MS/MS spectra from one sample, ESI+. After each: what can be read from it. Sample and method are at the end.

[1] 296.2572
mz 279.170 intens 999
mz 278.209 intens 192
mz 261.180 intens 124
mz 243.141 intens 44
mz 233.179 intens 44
The ion is C18H34NO2+. A better scan would help confirm this. Much of the strong signal is not assigned to this ion. Retention 10.0 min.

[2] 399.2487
mz 399.245 intens 38
mz 381.314 intens 29
mz 341.225 intens 36
mz 319.231 intens 24
mz 299.161 intens 161 "C12H28O6P+"
mz 281.093 intens 55
mz 243.099 intens 44 "C8H20O6P+"
mz 235.080 intens 56
mz 208.070 intens 20
mz 199.072 intens 999 "C6H16O5P+"
mz 143.010 intens 280 "C2H8O5P+"
mz 129.054 intens 61 "C6H9O3+"
mz 124.999 intens 74 "C2H6O4P+"
mz 111.044 intens 115 "C6H7O2+"
mz 101.096 intens 196 "C6H13O+"
mz 101.060 intens 55 "C5H9O2+"
mz 98.984 intens 145 "H4O4P+"
[M+H]+ of C18H39O7P; probably Tri(butoxyethyl)phosphate, CCCCOCCOP(=O)(OCCOCCCC)OCCOCCCC or a near isomer. Class: Organic phosphoric acids and derivatives. (p = 0.88). Retention 10.7 min.
Chance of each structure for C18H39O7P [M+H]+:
- Tri(butoxyethyl)phosphate, CCCCOCCOP(=O)(OCCOCCCC)OCCOCCCC (45%)
- something else (55%)

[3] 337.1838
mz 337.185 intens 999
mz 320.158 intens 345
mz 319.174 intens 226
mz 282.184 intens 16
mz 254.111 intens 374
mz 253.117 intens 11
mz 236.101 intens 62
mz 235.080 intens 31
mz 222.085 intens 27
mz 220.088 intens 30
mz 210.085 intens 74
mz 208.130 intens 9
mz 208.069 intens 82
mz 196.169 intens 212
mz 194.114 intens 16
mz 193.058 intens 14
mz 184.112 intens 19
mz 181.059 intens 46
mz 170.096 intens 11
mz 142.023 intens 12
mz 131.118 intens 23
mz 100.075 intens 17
Mass differences fit NH3 to 320.158, H2O to 319.174. By mass alone: 131.118 C6H15N2O+. Formula candidates: C14H26N4NaO4+ (score 0.26, explains 94%). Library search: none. Retention 9.9 min.

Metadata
Species: Mus musculus
Acquired on: LTQ Orbitrap Velos
Time: 4 days
Extract: MPLEx chloroform/methanol, lipid phase
Strain: C57BL/6J
Treatment: West Nile virus E218A mutant
Method: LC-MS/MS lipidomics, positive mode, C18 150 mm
Material: brain cortex
Title: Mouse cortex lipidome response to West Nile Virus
